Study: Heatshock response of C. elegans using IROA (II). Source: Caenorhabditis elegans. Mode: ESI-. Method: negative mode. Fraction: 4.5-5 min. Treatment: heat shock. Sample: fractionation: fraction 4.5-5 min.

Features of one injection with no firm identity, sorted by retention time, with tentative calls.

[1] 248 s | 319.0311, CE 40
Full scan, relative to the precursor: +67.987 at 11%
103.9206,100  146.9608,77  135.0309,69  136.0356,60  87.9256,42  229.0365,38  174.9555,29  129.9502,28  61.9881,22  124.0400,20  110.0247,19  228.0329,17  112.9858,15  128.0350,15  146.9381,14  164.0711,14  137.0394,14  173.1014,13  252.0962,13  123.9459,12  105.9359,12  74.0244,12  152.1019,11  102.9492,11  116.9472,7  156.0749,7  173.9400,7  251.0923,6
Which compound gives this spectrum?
Unassigned.

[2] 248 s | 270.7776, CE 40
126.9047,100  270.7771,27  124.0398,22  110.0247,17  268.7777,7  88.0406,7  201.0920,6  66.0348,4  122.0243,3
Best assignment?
Reads as inorganic or metal-containing ion. A better scan would help confirm this. Estimated probability 0.78.

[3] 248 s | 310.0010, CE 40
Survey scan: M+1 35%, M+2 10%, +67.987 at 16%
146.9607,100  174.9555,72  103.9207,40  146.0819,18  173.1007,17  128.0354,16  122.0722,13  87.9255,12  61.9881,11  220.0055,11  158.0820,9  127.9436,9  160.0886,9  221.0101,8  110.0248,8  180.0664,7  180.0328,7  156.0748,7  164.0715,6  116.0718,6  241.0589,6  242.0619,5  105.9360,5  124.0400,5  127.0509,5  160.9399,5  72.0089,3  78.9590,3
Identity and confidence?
No annotation.

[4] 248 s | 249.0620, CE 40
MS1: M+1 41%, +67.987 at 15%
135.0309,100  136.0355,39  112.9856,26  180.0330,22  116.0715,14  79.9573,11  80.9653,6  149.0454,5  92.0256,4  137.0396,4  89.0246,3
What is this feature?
Unknown.

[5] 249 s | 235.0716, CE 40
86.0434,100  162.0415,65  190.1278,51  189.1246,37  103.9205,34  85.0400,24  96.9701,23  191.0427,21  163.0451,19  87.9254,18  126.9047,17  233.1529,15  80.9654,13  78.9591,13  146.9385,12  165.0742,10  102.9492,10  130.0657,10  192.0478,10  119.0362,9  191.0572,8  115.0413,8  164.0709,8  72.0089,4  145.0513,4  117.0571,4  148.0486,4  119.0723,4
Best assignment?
No confident match or formula. The spectrum may be mixed.

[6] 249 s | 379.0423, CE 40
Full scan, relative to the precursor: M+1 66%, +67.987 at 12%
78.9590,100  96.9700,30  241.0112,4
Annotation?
Not annotated.

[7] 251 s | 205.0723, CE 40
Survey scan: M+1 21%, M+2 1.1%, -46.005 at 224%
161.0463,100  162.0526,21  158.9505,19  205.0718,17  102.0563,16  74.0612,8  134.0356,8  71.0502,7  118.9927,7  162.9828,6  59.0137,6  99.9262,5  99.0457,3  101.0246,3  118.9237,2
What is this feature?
Formula candidates: C9H9N4O2- (52% of fragment height). Assuming C9H9N4O2-: main product ions: 161.0463 C7H5N4O-, 134.0356 C6H4N3O-, 59.0137 C2H3O2-.

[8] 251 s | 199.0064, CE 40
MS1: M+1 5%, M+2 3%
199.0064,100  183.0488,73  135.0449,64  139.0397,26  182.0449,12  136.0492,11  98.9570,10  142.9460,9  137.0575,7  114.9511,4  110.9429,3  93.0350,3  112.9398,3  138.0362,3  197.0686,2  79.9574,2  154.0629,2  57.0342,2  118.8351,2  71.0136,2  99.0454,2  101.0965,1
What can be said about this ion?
C8H7O4S-; most likely C8H8O4S as [M-H]-. No structure assigned.

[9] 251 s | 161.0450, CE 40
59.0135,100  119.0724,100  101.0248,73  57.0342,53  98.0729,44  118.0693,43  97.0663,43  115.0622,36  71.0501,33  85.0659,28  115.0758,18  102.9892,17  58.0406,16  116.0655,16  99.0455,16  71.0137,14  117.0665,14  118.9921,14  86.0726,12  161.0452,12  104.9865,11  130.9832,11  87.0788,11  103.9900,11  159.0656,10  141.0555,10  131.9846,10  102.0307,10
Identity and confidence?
Composition C6H9O5-; not identified further. The spectrum may be mixed.

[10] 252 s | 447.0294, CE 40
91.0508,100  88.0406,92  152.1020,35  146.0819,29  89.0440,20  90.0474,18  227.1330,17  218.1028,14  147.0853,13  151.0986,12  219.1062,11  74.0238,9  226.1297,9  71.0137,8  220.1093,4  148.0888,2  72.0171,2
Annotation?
No annotation. The spectrum may be mixed.

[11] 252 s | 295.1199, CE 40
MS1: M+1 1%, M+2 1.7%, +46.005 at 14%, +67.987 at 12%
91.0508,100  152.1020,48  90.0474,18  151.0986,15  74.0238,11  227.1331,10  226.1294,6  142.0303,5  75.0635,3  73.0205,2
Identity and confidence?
Best ion formula, uncertain: C14H17N2O5-. What was isolated is the M+2 isotope of that ion. Estimated probability 0.51.

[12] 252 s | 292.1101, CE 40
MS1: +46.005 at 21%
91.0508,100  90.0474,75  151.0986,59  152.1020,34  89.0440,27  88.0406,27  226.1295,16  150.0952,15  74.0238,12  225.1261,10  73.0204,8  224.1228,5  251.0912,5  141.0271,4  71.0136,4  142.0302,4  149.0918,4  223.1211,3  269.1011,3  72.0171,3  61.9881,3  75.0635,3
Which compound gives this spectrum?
Unassigned.

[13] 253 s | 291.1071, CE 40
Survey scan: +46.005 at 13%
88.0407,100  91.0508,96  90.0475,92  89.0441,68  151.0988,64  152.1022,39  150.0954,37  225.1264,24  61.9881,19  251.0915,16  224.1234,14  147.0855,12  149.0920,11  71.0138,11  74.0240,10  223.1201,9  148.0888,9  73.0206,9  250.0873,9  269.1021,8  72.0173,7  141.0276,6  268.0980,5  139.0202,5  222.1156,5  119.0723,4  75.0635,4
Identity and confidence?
Unassigned.

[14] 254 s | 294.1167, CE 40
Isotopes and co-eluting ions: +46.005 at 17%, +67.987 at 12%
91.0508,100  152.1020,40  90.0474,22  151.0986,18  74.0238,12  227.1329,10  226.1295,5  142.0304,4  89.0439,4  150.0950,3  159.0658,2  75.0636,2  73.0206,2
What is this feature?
C14H17N2O5-; most likely C14H18N2O5 as [M-H]-. No structure assigned. Likely class: Carboxylic acids and derivatives. What was isolated is the M+1 isotope of that ion. Estimated probability 0.74.

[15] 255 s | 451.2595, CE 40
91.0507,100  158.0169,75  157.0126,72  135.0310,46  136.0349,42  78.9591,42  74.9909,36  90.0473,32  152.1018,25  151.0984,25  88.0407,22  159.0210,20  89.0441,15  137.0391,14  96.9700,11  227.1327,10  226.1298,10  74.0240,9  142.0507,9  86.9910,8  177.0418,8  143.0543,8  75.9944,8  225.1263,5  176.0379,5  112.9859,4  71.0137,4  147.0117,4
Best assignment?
No confident match or formula.

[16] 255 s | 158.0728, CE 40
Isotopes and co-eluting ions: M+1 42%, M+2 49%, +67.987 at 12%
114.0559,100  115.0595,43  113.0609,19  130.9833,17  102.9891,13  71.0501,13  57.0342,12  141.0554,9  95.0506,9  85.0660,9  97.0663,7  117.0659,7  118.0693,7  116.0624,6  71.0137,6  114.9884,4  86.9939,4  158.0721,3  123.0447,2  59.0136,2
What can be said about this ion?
[M-H]- of C7H11NO3; best candidate, uncertain: N-acetylproline, CC(=O)N1CCCC1C(=O)O. Likely class: Carboxylic acids and derivatives. What was isolated is the M+2 isotope of that ion. Estimated probability 0.63.

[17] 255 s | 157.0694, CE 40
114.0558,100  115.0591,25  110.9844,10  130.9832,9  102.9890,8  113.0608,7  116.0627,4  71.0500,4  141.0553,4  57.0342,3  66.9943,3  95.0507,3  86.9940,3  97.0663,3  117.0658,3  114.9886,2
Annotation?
[M-H]- of C7H11NO3; best candidate, uncertain: N-acetylproline, CC(=O)N1CCCC1C(=O)O. Likely class: Carboxylic acids and derivatives. What was isolated is the M+1 isotope of that ion. Estimated probability 0.62.

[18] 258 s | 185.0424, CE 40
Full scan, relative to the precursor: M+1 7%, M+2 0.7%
117.0555,100[C5H9O3-]  59.0135,79[C2H3O2-]  85.0296,12[C4H5O2-]  80.9651,9  118.0589,8  108.9907,7[C3H2NaO3-]  143.0708,5  60.0169,3
Best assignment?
C6H10NaO5-; most likely C5H10O3 as [M-H+HCOONa]-. No structure assigned. This ion alone may not settle the call. Estimated probability 0.86.

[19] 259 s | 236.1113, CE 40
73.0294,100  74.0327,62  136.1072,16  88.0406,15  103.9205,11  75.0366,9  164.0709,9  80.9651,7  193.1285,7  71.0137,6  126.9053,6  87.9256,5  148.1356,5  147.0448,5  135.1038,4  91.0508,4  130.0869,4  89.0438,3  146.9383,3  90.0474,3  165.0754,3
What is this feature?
Best ion formula, uncertain: C12H15N2O3-. What was isolated is the M+1 isotope of that ion. Estimated probability 0.77. The spectrum may be mixed.
